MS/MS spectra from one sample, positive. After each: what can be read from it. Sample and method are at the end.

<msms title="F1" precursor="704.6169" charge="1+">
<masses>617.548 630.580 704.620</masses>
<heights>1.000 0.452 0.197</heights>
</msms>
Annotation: Ranked ion formulas (unconfirmed): C42H83NNaO5+ 0.12. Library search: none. RT = 11.6 min

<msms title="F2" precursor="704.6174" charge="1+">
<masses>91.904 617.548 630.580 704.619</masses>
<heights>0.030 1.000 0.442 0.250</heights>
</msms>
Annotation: Ranked ion formulas (unconfirmed): C44H82NO5+ 0.19. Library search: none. RT = 10.0 min

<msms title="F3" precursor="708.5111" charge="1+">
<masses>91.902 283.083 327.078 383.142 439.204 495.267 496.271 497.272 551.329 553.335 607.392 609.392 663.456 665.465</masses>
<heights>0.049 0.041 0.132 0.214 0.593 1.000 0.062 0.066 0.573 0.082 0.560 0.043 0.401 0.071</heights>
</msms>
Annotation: Ranked ion formulas (unconfirmed): C46H66N3O3+ 0.16. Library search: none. RT = 11.8 min

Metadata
Mass spectrometer: Q Exactive
This injection: run type: blank
Title: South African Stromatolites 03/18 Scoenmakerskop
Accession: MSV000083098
